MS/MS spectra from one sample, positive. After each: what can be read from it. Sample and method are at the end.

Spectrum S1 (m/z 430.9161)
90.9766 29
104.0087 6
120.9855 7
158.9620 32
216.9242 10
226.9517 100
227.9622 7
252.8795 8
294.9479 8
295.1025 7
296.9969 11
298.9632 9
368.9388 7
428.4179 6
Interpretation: Reads as inorganic or metal-containing ion. Estimated probability 0.80. Observed at 13.9 min.

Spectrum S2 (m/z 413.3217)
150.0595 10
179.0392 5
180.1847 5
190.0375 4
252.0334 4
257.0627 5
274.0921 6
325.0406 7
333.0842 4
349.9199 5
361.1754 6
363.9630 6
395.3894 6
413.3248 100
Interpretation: Ion formula probably C22H46NaO5+. Another ion of the same compound would help confirm this. Observed at 9.5 min.

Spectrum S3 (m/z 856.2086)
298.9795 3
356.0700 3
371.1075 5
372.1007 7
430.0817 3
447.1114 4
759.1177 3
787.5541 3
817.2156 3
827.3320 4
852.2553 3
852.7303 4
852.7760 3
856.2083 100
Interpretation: Ion formula probably C42H40NaO18+. The selected precursor is its M+1 isotope peak. Observed at 13.4 min.

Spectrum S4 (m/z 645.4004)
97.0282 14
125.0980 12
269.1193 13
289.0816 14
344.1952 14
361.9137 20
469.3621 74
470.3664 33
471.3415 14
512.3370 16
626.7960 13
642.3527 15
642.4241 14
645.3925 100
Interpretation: Ion formula probably C35H58NaO9+. A better scan would help confirm this. Estimated probability 0.81. Observed at 8.8 min.
Peaks:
97.0282 C5H5O2+
269.1193 C17H17O3+
469.3621 C29H50NaO3+ loss of C6H8O6
645.3925 C35H58NaO9+ (precursor)

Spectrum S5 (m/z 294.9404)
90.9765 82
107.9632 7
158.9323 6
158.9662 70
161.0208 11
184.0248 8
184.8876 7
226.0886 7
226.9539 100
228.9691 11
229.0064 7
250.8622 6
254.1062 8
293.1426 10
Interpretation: Likely salt cluster ion: C4O4F6Na3+. Estimated probability 0.97. Observed at 14.2 min.

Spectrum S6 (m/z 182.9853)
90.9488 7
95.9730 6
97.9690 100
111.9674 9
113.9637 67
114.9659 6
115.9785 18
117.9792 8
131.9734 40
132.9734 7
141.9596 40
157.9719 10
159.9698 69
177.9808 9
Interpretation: Reads as inorganic or metal-containing ion. Estimated probability 0.80. Observed at 15.0 min.

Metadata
Sample origin: Mus musculus
MS platform: maXis
Study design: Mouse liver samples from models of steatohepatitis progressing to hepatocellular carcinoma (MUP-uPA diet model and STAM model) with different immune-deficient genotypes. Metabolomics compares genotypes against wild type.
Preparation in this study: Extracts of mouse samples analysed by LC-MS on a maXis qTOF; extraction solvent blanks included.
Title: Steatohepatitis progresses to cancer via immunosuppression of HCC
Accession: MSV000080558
